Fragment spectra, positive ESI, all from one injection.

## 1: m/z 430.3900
strong (>30%): 311.2938 [C20H39O2+]
medium (5-30%): 85.0285 [C4H5O2+] 312.2973 430.3893 [precursor]
weak (<5%): 51.8976 135.1194
ID: Tentative composition C25H52NO4+. Estimated probability 0.87. Elutes at 7.4 min.
Chance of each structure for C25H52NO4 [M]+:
- bis(2-hydroxyethyl)-methyl-(2-octadecanoyloxyethyl)azanium, CCCCCCCCCCCCCCCCCC(=O)OCC[N+](C)(CCO)CCO 0.45
- other 0.55

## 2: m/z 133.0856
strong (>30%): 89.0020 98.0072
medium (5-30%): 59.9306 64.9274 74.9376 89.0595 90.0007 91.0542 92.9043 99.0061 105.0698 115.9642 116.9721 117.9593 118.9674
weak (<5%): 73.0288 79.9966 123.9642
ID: Tentative composition C6H13O3+. Possibly formed in the source. Some main peaks are unassigned, so the spectrum may be mixed. Elutes at 7.4 min.

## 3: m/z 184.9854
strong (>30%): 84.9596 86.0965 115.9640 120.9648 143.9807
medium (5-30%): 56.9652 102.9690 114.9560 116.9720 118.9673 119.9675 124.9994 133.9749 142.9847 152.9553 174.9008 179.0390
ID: Likely inorganic or metal-containing ion. Estimated probability 0.80. Elutes at 7.4 min.

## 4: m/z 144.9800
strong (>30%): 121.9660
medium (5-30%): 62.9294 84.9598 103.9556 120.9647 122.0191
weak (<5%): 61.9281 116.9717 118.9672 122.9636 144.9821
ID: Likely inorganic or metal-containing ion. Estimated probability 0.80. Elutes at 7.5 min.

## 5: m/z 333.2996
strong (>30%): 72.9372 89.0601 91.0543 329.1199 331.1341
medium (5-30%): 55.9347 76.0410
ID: Tentative composition C19H41O4+. Elutes at 7.5 min.

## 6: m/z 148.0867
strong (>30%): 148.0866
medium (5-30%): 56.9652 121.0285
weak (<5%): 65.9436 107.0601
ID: Composition C8H10N3+; not identified further. This scan alone may not settle the call. Elutes at 7.5 min.

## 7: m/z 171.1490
strong (>30%): 72.0446 [C3H6NO+ (C6H13N lost)] 89.0710 [C3H9N2O+ (C6H10 lost)] 171.1492 [precursor]
medium (5-30%): 83.0857 [C6H11+ (C3H8N2O lost)] 88.9525 116.9719 130.9664 139.9878 148.9769
weak (<5%): 54.0155 83.0133 89.9062 89.9395 121.9566 148.9630
ID: Tentatively 3-Cyclohexyl-1,1-dimethylurea, CN(C)C(=O)NC1CCCCC1 (C9H18N2O, [M+H]+). Estimated probability 0.57. Elutes at 7.5 min.
Chance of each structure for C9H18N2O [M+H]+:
- 3-Cyclohexyl-1,1-dimethylurea, CN(C)C(=O)NC1CCCCC1 0.57
- other 0.43

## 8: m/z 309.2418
strong (>30%): 71.0858 [C5H11+] 93.0698 [C7H9+] 99.0804 [C6H11O+] 135.1166 [C10H15+] 179.1430 [C12H19O+] 277.2155 [C18H29O2+ (CH4O lost)]
medium (5-30%): 67.0545 [C5H7+] 79.0544 [C6H7+] 81.0700 [C6H9+] 91.0541 [C7H7+] 95.0855 [C7H11+] 105.0700 [C8H9+] 107.0855 [C8H11+] 119.0855 [C9H11+] 121.1011 [C9H13+] 149.1325 [C11H17+] 151.1115 [C10H15O+] 161.1324 [C12H17+]
ID: A weak lead: FA 18:3;O methyl ester, C19H32O3, [M+H]+. Estimated probability 0.65. Elutes at 7.5 min.

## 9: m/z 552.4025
strong (>30%): 104.1069 [C5H14NO+] 184.0734 [C5H15NO4P+]
medium (5-30%): 86.0966 [C5H12N+] 552.4011 [precursor]
weak (<5%): 86.9244
ID: Likely formula C28H58NO7P ([M+H]+, ion C28H59NO7P+). Likely class: Glycerophospholipids. Estimated probability 0.98. Elutes at 7.5 min.

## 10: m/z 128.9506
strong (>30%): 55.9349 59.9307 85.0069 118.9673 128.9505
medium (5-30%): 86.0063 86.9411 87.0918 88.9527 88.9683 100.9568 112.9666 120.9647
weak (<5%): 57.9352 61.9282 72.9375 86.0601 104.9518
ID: Likely inorganic or metal-containing ion. Estimated probability 0.80. Elutes at 7.6 min.

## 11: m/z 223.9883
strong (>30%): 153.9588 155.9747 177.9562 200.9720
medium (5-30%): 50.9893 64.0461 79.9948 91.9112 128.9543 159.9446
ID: Likely inorganic or metal-containing ion. Estimated probability 0.80. Elutes at 7.6 min.

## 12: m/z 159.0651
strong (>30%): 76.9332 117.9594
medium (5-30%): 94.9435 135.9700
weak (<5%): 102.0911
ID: Likely inorganic or metal-containing ion. Estimated probability 0.80. Elutes at 7.6 min.

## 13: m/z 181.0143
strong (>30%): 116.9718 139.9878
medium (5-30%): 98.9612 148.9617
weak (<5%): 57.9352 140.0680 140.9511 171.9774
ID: Likely inorganic or metal-containing ion. Estimated probability 0.80. Elutes at 7.6 min.

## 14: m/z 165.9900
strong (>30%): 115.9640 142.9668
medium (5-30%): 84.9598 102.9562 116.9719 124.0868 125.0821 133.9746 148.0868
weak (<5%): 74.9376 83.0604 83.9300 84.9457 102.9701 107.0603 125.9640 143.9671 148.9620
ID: Likely inorganic or metal-containing ion. Estimated probability 0.80. Elutes at 7.6 min.

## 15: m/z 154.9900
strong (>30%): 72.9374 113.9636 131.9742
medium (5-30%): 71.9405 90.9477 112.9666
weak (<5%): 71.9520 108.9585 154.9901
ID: Likely inorganic or metal-containing ion. Estimated probability 0.80. Elutes at 7.6 min.

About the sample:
Species: Mus musculus
MS platform: Q Exactive
Preparation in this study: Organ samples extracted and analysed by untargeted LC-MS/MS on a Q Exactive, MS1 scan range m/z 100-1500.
Sex: female
Material: blood
Project: ABX 3D Mouse Plates 22-28
